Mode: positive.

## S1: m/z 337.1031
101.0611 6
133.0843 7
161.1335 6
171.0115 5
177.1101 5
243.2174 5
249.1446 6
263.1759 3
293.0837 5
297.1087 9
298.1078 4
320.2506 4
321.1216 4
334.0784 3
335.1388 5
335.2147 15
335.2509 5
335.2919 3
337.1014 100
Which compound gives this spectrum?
Tentative composition C18H18NaO5+. This ion alone may not settle the call. RT 5.0 min.

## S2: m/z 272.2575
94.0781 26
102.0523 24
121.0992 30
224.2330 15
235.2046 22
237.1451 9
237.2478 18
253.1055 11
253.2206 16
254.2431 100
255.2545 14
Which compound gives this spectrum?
Tentative composition C16H34NO2+. RT 5.1 min.

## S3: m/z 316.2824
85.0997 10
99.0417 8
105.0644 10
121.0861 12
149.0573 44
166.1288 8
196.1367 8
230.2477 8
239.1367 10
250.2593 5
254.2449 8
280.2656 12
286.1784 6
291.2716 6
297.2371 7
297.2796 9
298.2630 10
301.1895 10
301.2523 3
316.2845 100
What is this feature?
The ion is C18H38NO3+. This scan alone may not settle the call. RT 5.1 min.

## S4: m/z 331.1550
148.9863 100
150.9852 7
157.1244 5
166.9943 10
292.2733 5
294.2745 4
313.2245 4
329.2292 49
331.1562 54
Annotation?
Tentative composition C14H28NaO5S+. This scan alone may not settle the call. Much of the strong signal is not assigned to this ion. RT 5.2 min.

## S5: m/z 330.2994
148.9822 5
155.1042 10
176.9886 5
184.1705 4 C11H22NO+ (C8H18O2 lost)
189.1146 8
219.1907 6
220.2016 5
228.2244 13
249.2454 5
263.2383 5 C18H31O+ (CH9NO2 lost)
264.2715 13
267.1658 7
275.2577 6 C16H35O3+ (C3H5N lost)
276.2607 8
277.2459 9
280.2629 5 C18H34NO+ (CH6O2 lost)
292.2592 18
294.2786 100 C19H36NO+ (2 H2O lost)
295.2783 26
311.2335 4
312.2911 25 C19H38NO2+ (H2O lost)
315.1208 8
330.2977 34 C19H40NO3+ precursor
Identity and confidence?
Ion C19H40NO3+, likely [M+H]+ of C19H39NO3; structure open. Confidence 0.79. RT 5.2 min.

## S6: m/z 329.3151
268.2639 100 C17H34NO+ (C2H7NO lost)
269.2675 24
329.3152 61 C19H41N2O2+ precursor
Which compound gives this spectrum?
Ion C19H41N2O2+, likely [M+H]+ of C19H40N2O2; structure open. This scan alone may not settle the call. Confidence 0.90. RT 5.4 min.
Possible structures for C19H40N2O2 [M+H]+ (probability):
- N,N-dimethyl-3-(tetradecanoylamino)propan-1-amine oxide, CCCCCCCCCCCCCC(=O)NCCC[N+](C)(C)[O-]: 42%
- none of these: 58%

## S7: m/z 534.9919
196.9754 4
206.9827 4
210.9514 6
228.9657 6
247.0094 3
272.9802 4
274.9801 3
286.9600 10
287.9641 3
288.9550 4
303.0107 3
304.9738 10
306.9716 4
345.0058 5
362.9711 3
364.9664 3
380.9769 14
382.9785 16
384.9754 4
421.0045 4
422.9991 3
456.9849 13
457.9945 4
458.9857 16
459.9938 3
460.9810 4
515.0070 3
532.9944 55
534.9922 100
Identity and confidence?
Likely inorganic or metal-containing ion. Confidence 0.80. RT 5.4 min.

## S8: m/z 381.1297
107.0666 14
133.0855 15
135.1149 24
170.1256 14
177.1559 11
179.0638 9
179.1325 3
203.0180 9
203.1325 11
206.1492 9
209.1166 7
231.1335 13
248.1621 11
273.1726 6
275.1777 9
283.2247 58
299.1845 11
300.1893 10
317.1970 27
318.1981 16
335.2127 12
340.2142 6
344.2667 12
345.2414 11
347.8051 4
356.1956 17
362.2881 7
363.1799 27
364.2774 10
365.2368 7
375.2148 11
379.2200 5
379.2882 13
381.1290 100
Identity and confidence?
Tentative composition C20H22NaO6+. Much of the strong signal is not assigned to this ion. RT 5.5 min.

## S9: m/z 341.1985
89.0593 7 C4H9O2+
107.0700 100 C4H11O3+
108.0752 6
187.0273 22 C4H11O6S+ (C11H22 lost)
261.2419 21 C15H33O3+ (SO3 lost)
Identity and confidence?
Tentatively 2-(2-undecoxyethoxy)ethyl hydrogen sulfate, CCCCCCCCCCCOCCOCCOS(=O)(=O)O or a related isomer (C15H32O6S, [M+H]+). Class: Organic sulfuric acids and derivatives. Confidence 0.59. RT 5.5 min.
Possible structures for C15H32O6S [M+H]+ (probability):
- 2-(2-undecoxyethoxy)ethyl hydrogen sulfate, CCCCCCCCCCCOCCOCCOS(=O)(=O)O: 59%
- none of these: 41%

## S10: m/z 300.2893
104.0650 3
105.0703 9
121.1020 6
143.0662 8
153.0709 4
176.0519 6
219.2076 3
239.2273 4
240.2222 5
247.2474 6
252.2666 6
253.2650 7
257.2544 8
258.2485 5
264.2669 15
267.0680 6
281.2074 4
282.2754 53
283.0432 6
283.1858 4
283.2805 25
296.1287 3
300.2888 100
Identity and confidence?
Ion C18H38NO2+, likely [M+H]+ of C18H37NO2; structure open. RT 5.6 min.

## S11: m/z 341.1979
89.0607 8 C4H9O2+
107.0694 100 C4H11O3+
187.0271 23 C4H11O6S+ (C11H22 lost)
240.2288 4
261.2423 17 C15H33O3+ (SO3 lost)
262.2436 4
Best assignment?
Tentatively 2-(2-undecoxyethoxy)ethyl hydrogen sulfate, CCCCCCCCCCCOCCOCCOS(=O)(=O)O or a related isomer (C15H32O6S, [M+H]+). Class: Organic sulfuric acids and derivatives. Confidence 0.58. RT 5.6 min.
Possible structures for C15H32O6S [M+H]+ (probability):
- 2-(2-undecoxyethoxy)ethyl hydrogen sulfate, CCCCCCCCCCCOCCOCCOS(=O)(=O)O: 58%
- none of these: 42%

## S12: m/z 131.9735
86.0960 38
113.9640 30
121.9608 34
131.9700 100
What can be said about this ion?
Reads as iron adduct ion (FeC2H6NO2+). This scan alone may not settle the call. Confidence 0.93. RT 5.6 min.

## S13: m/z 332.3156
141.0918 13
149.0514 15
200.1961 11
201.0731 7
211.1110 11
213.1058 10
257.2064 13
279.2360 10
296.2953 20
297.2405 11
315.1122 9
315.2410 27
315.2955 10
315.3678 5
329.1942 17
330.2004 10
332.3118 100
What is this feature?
Precursor loses 2 H2O to 296.2953. No confident formula. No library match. RT 5.6 min.

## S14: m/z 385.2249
89.0574 7
133.0846 15 C6H13O3+
151.0969 39 C6H15O4+
305.2690 100 C17H37O4+ (SO3 lost)
306.2713 17
385.2213 47 C17H37O7S+ precursor
Best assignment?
Tentatively 2-[2-(2-undecoxyethoxy)ethoxy]ethyl hydrogen sulfate, CCCCCCCCCCCOCCOCCOCCOS(=O)(=O)O or a related isomer (C17H36O7S, [M+H]+). Class: Organic sulfuric acids and derivatives. Confidence 0.60. RT 5.7 min.
Possible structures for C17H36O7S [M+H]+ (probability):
- 2-[2-(2-undecoxyethoxy)ethoxy]ethyl hydrogen sulfate, CCCCCCCCCCCOCCOCCOCCOS(=O)(=O)O: 60%
- none of these: 40%

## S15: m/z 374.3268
255.2316 100 C16H31O2+ (C5H13NO2 lost)
256.2385 14
374.3276 65 C21H44NO4+ precursor
What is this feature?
[M]+ of C21H44NO4; probably bis(2-hydroxyethyl)-methyl-(2-tetradecanoyloxyethyl)azanium, CCCCCCCCCCCCCC(=O)OCC[N+](C)(CCO)CCO or a near isomer. Confidence 0.73. RT 5.7 min.
Possible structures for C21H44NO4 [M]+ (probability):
- bis(2-hydroxyethyl)-methyl-(2-tetradecanoyloxyethyl)azanium, CCCCCCCCCCCCCC(=O)OCC[N+](C)(CCO)CCO: 73%
- none of these: 27%

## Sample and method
Species: Homo sapiens
Acquired on: maXis
Study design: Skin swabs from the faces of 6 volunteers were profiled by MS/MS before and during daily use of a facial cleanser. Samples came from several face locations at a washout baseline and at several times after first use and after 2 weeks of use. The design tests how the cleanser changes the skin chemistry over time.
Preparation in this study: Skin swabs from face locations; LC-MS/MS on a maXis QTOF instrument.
Sample: time: end of washout, week 4; material: facial skin swab; treatment: no cleanser (washout, water only)
Dataset: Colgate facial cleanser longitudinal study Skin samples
Tags: Facial cleanser, skin, temporal
